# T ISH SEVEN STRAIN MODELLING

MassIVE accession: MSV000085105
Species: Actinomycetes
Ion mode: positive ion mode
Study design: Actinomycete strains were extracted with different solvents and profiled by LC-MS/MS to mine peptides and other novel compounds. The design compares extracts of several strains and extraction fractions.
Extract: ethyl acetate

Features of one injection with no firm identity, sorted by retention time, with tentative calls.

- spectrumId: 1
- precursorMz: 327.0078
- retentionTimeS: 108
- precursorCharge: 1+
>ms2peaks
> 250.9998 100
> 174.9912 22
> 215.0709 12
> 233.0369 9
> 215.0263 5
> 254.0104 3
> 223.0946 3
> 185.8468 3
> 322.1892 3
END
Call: Ion formula probably C9H19Cl3O4P+.

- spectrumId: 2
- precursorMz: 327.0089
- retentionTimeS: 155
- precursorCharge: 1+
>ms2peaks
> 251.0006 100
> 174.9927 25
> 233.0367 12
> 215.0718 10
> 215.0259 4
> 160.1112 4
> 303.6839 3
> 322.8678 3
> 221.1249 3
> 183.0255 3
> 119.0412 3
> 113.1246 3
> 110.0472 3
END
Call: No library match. Formula candidates: C14H10Cl2FN2O2+, score 0.77. Top candidate: [M+H]+ of C14H9Cl2FN2O2.

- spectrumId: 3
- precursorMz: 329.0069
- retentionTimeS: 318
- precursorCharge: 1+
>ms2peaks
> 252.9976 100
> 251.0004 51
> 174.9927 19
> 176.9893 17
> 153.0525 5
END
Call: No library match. Formula candidates: C11H9N2O8S+, score 0.57. Top candidate: [M+H]+ of C11H8N2O8S.

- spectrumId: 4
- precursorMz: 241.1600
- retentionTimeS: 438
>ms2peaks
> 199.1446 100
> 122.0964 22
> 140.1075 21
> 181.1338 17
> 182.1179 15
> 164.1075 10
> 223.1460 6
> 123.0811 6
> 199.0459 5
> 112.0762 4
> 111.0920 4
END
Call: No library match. No confident formula. Fragments with one fitting formula: 123.0811 C8H11O+.

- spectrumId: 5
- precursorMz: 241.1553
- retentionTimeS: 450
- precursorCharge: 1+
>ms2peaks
> 199.1442 100 "C10H19N2O2+ (loss of C2H2O)"
> 122.0963 25 "C8H12N+ (loss of C4H9NO3)"
> 140.1071 21
> 181.1338 16
> 182.1176 15
> 164.1070 12 "C10H14NO+ (loss of C2H7NO2)"
> 223.1449 8 "C12H19N2O2+ (loss of H2O)"
> 199.0456 7
> 123.0808 6 "C8H11O+ (loss of C4H10N2O2)"
> 156.9984 4
> 112.0760 4
> 139.1235 3
END
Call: C12H21N2O3+; most likely C12H20N2O3 as [M+H]+. No structure assigned. Confidence 0.84.

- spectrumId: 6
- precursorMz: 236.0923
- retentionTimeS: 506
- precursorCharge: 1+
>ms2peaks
> 218.0818 100 "C12H12NO3+ (loss of H2O)"
> 180.1116 30
> 213.0811 23
> 152.0717 7
> 193.0565 7
> 179.1084 7
> 132.1004 5
> 135.9142 4
> 168.9903 4
> 111.0513 4
> 136.0617 4
> 120.8841 4
END
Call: Ion formula probably C12H14NO4+. Confidence 0.53.

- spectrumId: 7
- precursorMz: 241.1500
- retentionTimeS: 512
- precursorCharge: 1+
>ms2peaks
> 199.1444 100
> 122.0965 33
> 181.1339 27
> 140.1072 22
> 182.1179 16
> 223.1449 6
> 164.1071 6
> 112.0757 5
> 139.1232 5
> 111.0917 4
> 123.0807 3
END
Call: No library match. No confident formula. Fragments with one fitting formula: 122.0965 C8H12N+.

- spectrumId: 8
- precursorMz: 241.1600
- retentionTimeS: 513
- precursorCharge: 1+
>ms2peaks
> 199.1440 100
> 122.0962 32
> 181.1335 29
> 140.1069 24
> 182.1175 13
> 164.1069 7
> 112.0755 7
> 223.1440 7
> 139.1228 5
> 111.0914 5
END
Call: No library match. No confident formula.

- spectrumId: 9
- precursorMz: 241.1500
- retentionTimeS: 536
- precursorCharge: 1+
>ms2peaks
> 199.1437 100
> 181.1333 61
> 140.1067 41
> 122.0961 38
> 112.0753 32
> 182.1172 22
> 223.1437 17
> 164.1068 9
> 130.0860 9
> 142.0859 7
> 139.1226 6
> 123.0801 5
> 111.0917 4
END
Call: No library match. No confident formula.

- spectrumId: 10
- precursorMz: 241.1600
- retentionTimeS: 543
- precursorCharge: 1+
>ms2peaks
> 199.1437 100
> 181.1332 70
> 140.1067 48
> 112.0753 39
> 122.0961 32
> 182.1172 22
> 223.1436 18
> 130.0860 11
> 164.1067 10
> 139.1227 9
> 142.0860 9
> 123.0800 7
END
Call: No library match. No confident formula.

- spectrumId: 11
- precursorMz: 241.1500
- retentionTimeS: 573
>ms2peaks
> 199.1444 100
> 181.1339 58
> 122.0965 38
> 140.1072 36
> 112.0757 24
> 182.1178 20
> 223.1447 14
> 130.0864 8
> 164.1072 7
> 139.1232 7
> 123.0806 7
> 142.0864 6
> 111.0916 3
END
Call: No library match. No confident formula. Fragments with one fitting formula: 122.0965 C8H12N+.

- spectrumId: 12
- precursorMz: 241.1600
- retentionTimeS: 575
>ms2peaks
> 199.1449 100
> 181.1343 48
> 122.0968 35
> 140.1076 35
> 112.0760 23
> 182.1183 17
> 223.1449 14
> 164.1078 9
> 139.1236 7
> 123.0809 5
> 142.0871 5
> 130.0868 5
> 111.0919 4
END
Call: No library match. No confident formula. Fragments with one fitting formula: 123.0809 C8H11O+.

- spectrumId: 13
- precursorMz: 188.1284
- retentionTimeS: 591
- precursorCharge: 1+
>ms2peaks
> 129.0908 100 "C7H13O2+ (loss of C2H5NO)"
> 156.1016 48 "C8H14NO2+ (loss of CH4O)"
> 114.0916 13 "C6H12NO+ (loss of C3H6O2)"
> 115.0756 7 "C6H11O2+ (loss of C3H7NO)"
> 180.9453 4
END
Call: C9H18NO3+; most likely C9H17NO3 as [M+H]+. No structure assigned. Confidence 0.71.

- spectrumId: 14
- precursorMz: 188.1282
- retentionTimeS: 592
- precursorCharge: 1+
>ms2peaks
> 129.0912 100 "C7H13O2+ (loss of C2H5NO)"
> 156.1023 63 "C8H14NO2+ (loss of CH4O)"
> 114.0910 16 "C6H12NO+ (loss of C3H6O2)"
> 118.8129 5
> 135.6284 4
> 112.6271 4
> 137.4984 4
> 145.3675 4
> 129.4718 4
> 141.7908 4
END
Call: C9H18NO3+; most likely C9H17NO3 as [M+H]+. No structure assigned. Confidence 0.71.

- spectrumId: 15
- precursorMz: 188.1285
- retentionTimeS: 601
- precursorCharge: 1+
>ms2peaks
> 129.0909 100 "C7H13O2+ (loss of C2H5NO)"
> 156.1021 50 "C8H14NO2+ (loss of CH4O)"
> 114.0915 11 "C6H12NO+ (loss of C3H6O2)"
> 130.7480 4
> 124.2019 3
> 175.7553 3
END
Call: C9H18NO3+; most likely C9H17NO3 as [M+H]+. No structure assigned. Confidence 0.71.

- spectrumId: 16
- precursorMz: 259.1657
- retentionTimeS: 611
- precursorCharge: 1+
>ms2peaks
> 241.1555 100 "C12H21N2O3+ (loss of H2O)"
> 199.1447 78 "C10H19N2O2+ (loss of C2H4O2)"
> 217.9407 32
> 140.1071 30
> 165.0238 19
> 235.9524 17
> 217.1551 16 "C10H21N2O3+ (loss of C2H2O)"
> 182.1175 13
> 156.1017 9 "C8H14NO2+ (loss of C4H9NO2)"
> 122.0960 9 "C8H12N+ (loss of C4H11NO4)"
> 124.1119 8 "C8H14N+ (loss of C4H9NO4)"
> 126.0910 8 "C7H12NO+ (loss of C5H11NO3)"
> 225.1601 7
> 181.1342 6
> 184.1326 4 "C10H18NO2+ (loss of C2H5NO2)"
> 165.0052 4
> 174.1139 4
> 164.0173 4
> 199.8083 4
> 110.8491 4
> 123.0821 4
> 130.0861 4
END
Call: C12H23N2O4+; most likely C12H22N2O4 as [M+H]+. No structure assigned. Confidence 0.82.

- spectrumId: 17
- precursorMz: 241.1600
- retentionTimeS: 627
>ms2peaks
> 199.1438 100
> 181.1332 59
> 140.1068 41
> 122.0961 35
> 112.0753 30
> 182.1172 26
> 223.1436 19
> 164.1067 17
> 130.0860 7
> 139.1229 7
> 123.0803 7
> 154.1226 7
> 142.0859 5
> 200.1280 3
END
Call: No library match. No confident formula.

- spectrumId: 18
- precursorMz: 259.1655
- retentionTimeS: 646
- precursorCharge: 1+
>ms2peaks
> 241.1549 100 "C12H21N2O3+ (loss of H2O)"
> 199.1440 49 "C10H19N2O2+ (loss of C2H4O2)"
> 217.9404 38
> 140.1072 26
> 165.0237 22
> 182.1176 22
> 235.9501 12
> 122.0958 8 "C8H12N+ (loss of C4H11NO4)"
> 225.1581 8
> 130.0849 7 "C6H12NO2+ (loss of C6H11NO2)"
> 241.0989 5
> 147.9620 4
> 200.1272 4 "C10H18NO3+ (loss of C2H5NO)"
> 222.9122 4
END
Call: C12H23N2O4+; most likely C12H22N2O4 as [M+H]+. No structure assigned. Confidence 0.83.

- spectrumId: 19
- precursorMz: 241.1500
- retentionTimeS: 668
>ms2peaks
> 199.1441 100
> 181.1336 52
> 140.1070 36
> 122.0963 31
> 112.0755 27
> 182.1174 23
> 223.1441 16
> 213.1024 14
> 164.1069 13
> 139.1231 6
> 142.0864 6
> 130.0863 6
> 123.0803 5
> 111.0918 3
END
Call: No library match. No confident formula. Fragments with one fitting formula: 122.0963 C8H12N+.

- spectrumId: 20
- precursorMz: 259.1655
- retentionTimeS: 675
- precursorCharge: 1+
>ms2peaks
> 241.1546 100 "C12H21N2O3+ (loss of H2O)"
> 199.1440 44 "C10H19N2O2+ (loss of C2H4O2)"
> 217.9403 36
> 165.0235 20
> 182.1170 19
> 140.1071 16
> 235.9508 16
> 241.0958 8
> 225.1597 8
> 130.0856 7 "C6H12NO2+ (loss of C6H11NO2)"
> 211.0854 6
> 175.9806 5
> 114.9853 4
> 201.0312 4
> 200.1290 4
> 245.0273 4
> 174.9348 3
> 125.9303 3
END
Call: C12H23N2O4+; most likely C12H22N2O4 as [M+H]+. No structure assigned. Confidence 0.84.

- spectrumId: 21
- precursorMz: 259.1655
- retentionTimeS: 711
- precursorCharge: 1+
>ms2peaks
> 241.1546 100 "C12H21N2O3+ (loss of H2O)"
> 199.1441 47 "C10H19N2O2+ (loss of C2H4O2)"
> 217.9397 37
> 140.1067 25
> 182.1177 17
> 235.9506 16
> 165.0239 16
> 225.1613 8
> 139.1235 7
> 130.0862 6 "C6H12NO2+ (loss of C6H11NO2)"
> 200.1281 6 "C10H18NO3+ (loss of C2H5NO)"
> 181.1331 4
> 174.1109 4
> 148.8952 4
> 163.8218 3
> 166.1210 3
> 201.1022 3
END
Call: C12H23N2O4+; most likely C12H22N2O4 as [M+H]+. No structure assigned. Confidence 0.83.

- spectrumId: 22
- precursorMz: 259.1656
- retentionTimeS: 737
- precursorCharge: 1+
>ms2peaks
> 241.1554 100 "C12H21N2O3+ (loss of H2O)"
> 199.1445 47 "C10H19N2O2+ (loss of C2H4O2)"
> 217.9409 45
> 140.1071 22
> 182.1183 16
> 165.0240 16
> 235.9513 14
> 225.1599 11
> 130.0861 6 "C6H12NO2+ (loss of C6H11NO2)"
> 241.2005 5
> 159.9303 4
> 242.1383 3
> 208.0998 3
> 151.8686 3
> 122.0962 3
> 157.1335 3
> 133.1489 3
> 145.8939 3
> 137.9419 3
> 181.1326 3
END
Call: C12H23N2O4+; most likely C12H22N2O4 as [M+H]+. No structure assigned. Confidence 0.82.
